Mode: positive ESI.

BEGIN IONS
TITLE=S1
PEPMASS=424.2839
105.0683 16
135.1176 16 C10H15+
145.1012 19 C11H13+
159.1161 15 C12H15+
168.1371 26
171.1184 16
173.1302 18
185.1310 14
196.1340 31 C11H18NO2+
197.1307 18
199.1496 21
211.1499 25
227.1788 50 C17H23+
253.1948 17 C19H25+
335.2384 19 C24H31O+
353.2471 100 C24H33O2+
354.2533 22
355.2625 70 C24H35O2+
356.2617 28
371.2600 52 C27H33N+•
372.2616 14
373.2729 20
END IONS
Tentative composition C27H38NO3+. Retention 281 s.
Chance of each structure for C27H37NO3 [M+H]+: CCCC=CCC1CC=CC=C(C)C=CC=CC(O)C(O)C=C(C)C=CC=CC(=O)N1 0.10; not listed 0.90

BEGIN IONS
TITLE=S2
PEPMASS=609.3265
124.0751 5 C7H10NO+
164.0717 3
180.1020 100 C10H14NO2+
181.1042 11
182.0813 6 C9H12NO3+
287.1367 3
303.1691 37 C17H23N2O3+
304.1773 7
317.1457 2
482.2266 4
483.2359 2
484.2410 6
485.2469 2
486.2506 2
END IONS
Likely formula C33H44N4O7 ([M+H]+, ion C33H45N4O7+). Retention 267 s.
Chance of each structure for C33H44N4O7 [M+H]+: CCC1=C(C)C(Cc2[nH]c(Cc3[nH]c(CC4NC(=O)C(C)=C4CCO)c(C)c3CCC(=O)O)c(CCC(=O)O)c2C)NC1=O 0.30; CC=C1C(=O)NC(Cc2[nH]c(Cc3[nH]c(=CC4NC(=O)C(C)C4CC)c(=CO)c3CCC(=O)O)c(CCC(=O)O)c2C)C1C 0.04; CCC1C(=O)NC(Cc2[nH]c(Cc3[nH]c(C=C4NC(=O)C(C)C4CC)c(C)c3CCC(=O)O)c(CCC(=O)O)c2C)C1=CO 0.04; not listed 0.62

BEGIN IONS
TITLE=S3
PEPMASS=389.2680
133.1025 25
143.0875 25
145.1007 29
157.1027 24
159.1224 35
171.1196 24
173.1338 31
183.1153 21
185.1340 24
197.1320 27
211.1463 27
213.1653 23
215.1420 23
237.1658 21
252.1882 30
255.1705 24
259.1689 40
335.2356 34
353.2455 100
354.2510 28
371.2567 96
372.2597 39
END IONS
Likely formula C24H36O4 ([M+H]+, ion C24H37O4+). Retention 272 s.

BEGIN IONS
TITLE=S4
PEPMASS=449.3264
107.0866 26
133.0993 16
145.1016 26 C11H13+
157.1006 15 C12H13+
159.1192 16
173.1301 20
185.1326 22 C14H17+
197.1329 15 C15H17+
199.1481 39 C15H19+
211.1467 29
213.1623 22
215.1795 16 C16H23+
227.1779 21
253.1943 100
254.2000 24
255.2118 32 C19H27+
271.2062 67 C19H27O+
351.1865 16
395.2932 86 C27H39O2+
396.2951 26
413.3051 30 C27H41O3+
447.2751 30
END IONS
Tentative composition C27H45O5+. This scan alone may not settle the call. Retention 260 s.

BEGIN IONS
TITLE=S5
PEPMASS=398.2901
105.0713 8
133.1022 11
135.1155 12
145.1032 20
147.1154 14
159.1148 19
171.1143 12
187.1477 11 C14H19+
225.1648 8
227.1804 9
239.1787 8
245.1502 9
251.1778 9
253.1940 83 C19H25+
254.1995 25
255.2114 8 C19H27+
281.2220 13
327.2313 100 C22H31O2+
328.2374 32
329.2401 8
345.2468 23
381.3112 8
END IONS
Likely formula C22H36O5 ([M+NH4]+, ion C22H40NO5+). This scan alone may not settle the call. Retention 287 s.

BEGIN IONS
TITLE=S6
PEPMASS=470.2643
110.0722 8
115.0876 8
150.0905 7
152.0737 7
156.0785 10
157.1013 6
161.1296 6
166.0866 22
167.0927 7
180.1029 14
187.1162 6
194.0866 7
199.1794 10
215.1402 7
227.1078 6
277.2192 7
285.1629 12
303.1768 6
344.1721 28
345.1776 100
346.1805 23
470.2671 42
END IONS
Fragments with one fitting formula: 166.0866 C9H12NO2+, 157.1013 C12H13+. Retention 237 s.

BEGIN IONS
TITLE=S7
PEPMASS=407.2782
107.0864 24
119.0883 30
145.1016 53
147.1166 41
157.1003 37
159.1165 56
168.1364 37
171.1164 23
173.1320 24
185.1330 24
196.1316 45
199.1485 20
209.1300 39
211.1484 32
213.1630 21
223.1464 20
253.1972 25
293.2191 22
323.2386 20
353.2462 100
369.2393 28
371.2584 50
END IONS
Composition C24H39O5+; not identified further. Retention 261 s.

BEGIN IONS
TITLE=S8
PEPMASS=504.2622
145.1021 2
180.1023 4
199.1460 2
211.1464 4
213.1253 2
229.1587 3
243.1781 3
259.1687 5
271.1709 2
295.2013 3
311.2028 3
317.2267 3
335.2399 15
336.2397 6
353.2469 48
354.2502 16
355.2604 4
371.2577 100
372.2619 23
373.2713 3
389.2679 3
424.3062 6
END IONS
Likely formula C24H38O8S ([M+NH4]+, ion C24H42NO8S+). Retention 273 s.

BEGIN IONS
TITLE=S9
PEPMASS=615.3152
190.0846 11 C9H13NNaO2+
202.0814 27
207.1112 4 C9H16N2NaO2+
287.1190 4
313.1528 21 C16H22N2NaO3+
315.1684 10 C16H24N2NaO3+
321.1572 7
323.1629 5
325.1515 18
327.1677 8
365.1469 100
366.1507 34
367.1588 18 C14H24N4NaO6+
446.2404 4 C25H33N3NaO3+
490.2311 60 C26H33N3NaO5+
491.2360 28
492.2373 8
493.2445 8
519.3809 5
569.2994 4
613.2961 48
615.3154 68 precursor
END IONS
[M+Na]+ of C33H44N4O6; best candidate, uncertain: Urobilinogen, CCC1=C(C)C(Cc2[nH]c(Cc3[nH]c(CC4NC(=O)C(C)=C4CC)c(C)c3CCC(=O)O)c(CCC(=O)O)c2C)NC1=O. Likely class: Tetrapyrroles and derivatives. Retention 249 s.
Chance of each structure for C33H44N4O6 [M+Na]+: Urobilinogen, CCC1=C(C)C(Cc2[nH]c(Cc3[nH]c(CC4NC(=O)C(C)=C4CC)c(C)c3CCC(=O)O)c(CCC(=O)O)c2C)NC1=O 0.60; CCC1=C(C)C(Cc2[nH]c(Cc3[nH]c(CC4NC(=O)C(CC)=C4C)c(C)c3CCC(=O)O)c(CCC(=O)O)c2C)NC1=O 0.05; not listed 0.35

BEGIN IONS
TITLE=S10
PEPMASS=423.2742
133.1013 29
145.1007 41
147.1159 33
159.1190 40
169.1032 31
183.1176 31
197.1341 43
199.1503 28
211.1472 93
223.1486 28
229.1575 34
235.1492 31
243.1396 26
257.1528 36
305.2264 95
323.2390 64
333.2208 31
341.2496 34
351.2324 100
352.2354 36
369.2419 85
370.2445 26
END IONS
Likely formula C24H38O6 ([M+H]+, ion C24H39O6+). Retention 247 s.

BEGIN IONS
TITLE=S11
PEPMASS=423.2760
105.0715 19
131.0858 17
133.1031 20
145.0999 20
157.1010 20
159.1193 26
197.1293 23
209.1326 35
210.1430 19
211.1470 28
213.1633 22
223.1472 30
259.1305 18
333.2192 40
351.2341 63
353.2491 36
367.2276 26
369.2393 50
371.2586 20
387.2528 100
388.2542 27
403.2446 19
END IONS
Fragments with one fitting formula: 157.1010 C12H13+, 131.0858 C10H11+. Retention 286 s.

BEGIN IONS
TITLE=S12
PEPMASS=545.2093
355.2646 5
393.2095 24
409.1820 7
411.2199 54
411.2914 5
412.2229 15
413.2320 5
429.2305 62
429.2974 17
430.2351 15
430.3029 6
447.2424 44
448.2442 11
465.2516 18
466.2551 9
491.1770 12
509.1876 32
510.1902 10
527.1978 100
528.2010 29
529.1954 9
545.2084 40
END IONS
Neutral losses: H2O to 527.1978, 2 H2O to 509.1876, 3 H2O to 491.1770, SO3 to 465.2516. Formula candidates: C23H37N4O7S2+, score 0.13. Retention 279 s.

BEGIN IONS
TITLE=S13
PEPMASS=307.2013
83.0907 3
84.0908 3
97.0627 3
108.0846 5
109.0897 3
110.0981 3
121.1046 3
122.0958 100 C8H12N+
145.0923 3
147.0450 3
157.0693 3
164.1072 11 C10H14NO+
172.0364 3
172.9935 3
180.1012 8 C10H14NO2+
181.1062 4
182.1179 77 C10H16NO2+
183.1191 6
234.1478 3
235.0987 3
247.1819 14
248.1871 4
END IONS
Tentative composition C17H27N2O3+. This scan alone may not settle the call. Retention 262 s.

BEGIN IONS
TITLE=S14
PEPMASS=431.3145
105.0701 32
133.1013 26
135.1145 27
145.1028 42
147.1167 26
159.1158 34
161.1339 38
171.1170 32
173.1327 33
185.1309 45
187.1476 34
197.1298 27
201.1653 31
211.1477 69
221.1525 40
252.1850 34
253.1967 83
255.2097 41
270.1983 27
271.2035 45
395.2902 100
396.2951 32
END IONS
Tentative composition C27H43O4+. This ion alone may not settle the call. Retention 268 s.

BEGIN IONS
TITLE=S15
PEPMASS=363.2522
105.0761 16
107.0855 16 C8H11+
119.0836 11
131.0847 16 C10H11+
133.1021 15 C10H13+
135.1174 13 C10H15+
145.1019 26 C11H13+
159.1178 26 C12H15+
171.1190 31
173.1316 14 C13H17+
185.1318 12 C14H17+
197.1304 13
213.1638 20 C16H21+
217.1260 14
219.1420 11
221.1906 11 C15H25O+
245.1540 12 C16H21O2+
249.1804 14
253.1952 100 C19H25+
254.1999 45
255.2131 12
327.2322 86 C22H31O2+
END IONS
Likely formula C22H34O4 ([M+H]+, ion C22H35O4+). Retention 287 s.

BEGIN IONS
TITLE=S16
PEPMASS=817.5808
161.1304 2
201.1635 2
207.1366 5
211.1498 2
225.1647 2
227.1446 2
231.1772 4
247.1674 5
259.1708 4
261.1833 14
313.2154 3
337.2546 3
353.2449 4
355.2628 40 C24H35O2+
356.2652 11
371.2653 3
372.2596 3
373.2744 100 C24H37O3+
374.2769 31
375.2771 4
389.2652 4
405.2649 3
END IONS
Tentative composition C48H81O10+. This scan alone may not settle the call. Retention 284 s.

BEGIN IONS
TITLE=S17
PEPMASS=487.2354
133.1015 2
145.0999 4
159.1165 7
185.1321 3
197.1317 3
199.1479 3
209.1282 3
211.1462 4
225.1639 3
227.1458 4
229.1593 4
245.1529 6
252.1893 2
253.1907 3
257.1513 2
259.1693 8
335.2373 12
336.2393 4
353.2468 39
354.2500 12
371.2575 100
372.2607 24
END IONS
Likely formula C24H38O8S ([M+H]+, ion C24H39O8S+). Some main peaks are unassigned, so the spectrum may be mixed. Retention 272 s.

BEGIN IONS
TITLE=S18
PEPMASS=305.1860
96.0805 3
97.1074 3
120.0808 5 C8H10N+
121.0860 14 C5H13O3+
122.0894 4
123.0461 2
134.0957 2
138.0895 6
157.1012 3
162.0921 4 C10H12NO+
167.0201 3
175.9673 2
178.0901 3
180.1016 100 C10H14NO2+
181.1076 11
182.1384 2
187.0605 3
188.0916 4
196.1115 2
216.0674 2
234.0441 3
262.1889 3
END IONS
Likely formula C17H24N2O3 ([M+H]+, ion C17H25N2O3+). This scan alone may not settle the call. Retention 253 s.

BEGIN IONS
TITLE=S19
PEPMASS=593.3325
343.1650 100 C19H23N2O4+
344.1714 69
345.1748 13
466.2332 5 C26H32N3O5+
467.2396 5
468.2481 11 C26H34N3O5+
469.2548 8
470.2585 2
591.3169 12
593.3316 15 precursor
END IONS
Likely formula C33H44N4O6 ([M+H]+, ion C33H45N4O6+). Likely class: Tetrapyrroles and derivatives. Retention 249 s.
Chance of each structure for C33H44N4O6 [M+H]+: CCC1=C(C)C(=O)NC1CC1=NC(=Cc2[nH]c(CC3NC(=O)C(CC)C3C)c(C)c2CCC(=O)O)C(CCC(=O)O)=C1C (in silico) 0.12; CCC=C(C)C(Cc1[nH]c(C=C2N=C(CC3NC(=O)C(C)=C3CC)C(C)=C2CCC(=O)O)c(CCC(=O)O)c1C)NC=O 0.04; not listed 0.84

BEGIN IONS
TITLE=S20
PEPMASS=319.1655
92.0587 3
106.0641 7 C7H8N+
107.0744 3
124.0774 7
128.0444 3
133.1018 4
134.0587 12
134.0953 7
135.0665 7
136.0769 8
148.0753 100 C9H10NO+
149.0779 21
150.0900 4
166.0857 43 C9H12NO2+
167.0931 3
176.0710 19 C10H10NO2+
194.0806 55 C10H12NO3+
195.0864 6
222.0993 3
231.1486 4
259.1487 4
305.1698 3
END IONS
Likely formula C17H22N2O4 ([M+H]+, ion C17H23N2O4+). Retention 235 s.

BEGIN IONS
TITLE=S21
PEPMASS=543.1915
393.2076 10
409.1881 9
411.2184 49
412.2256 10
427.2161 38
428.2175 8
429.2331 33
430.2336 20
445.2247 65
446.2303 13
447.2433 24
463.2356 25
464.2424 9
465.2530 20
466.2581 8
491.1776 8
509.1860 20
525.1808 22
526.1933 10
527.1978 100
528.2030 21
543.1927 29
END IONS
Neutral losses: H2O to 525.1808, SO3 to 463.2356. Retention 276 s.

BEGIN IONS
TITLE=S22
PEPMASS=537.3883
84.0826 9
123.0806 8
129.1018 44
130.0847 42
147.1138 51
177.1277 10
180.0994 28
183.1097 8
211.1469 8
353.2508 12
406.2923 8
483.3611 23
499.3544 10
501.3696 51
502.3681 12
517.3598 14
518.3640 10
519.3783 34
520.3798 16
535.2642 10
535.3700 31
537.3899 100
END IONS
Composition C30H53N2O6+; not identified further. This scan alone may not settle the call. Retention 236 s.

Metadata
Source: Mus musculus
Acquired on: impact
This injection: method: C18 RP-UHPLC, Bruker Maxis Impact, positive ESI; health: healthy; extract: methanol-water (1:1); material: caecum tissue
Data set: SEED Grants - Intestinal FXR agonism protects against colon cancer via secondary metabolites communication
Keywords: SEED Grants, Mouse, GNPS, Metabolomics
Repository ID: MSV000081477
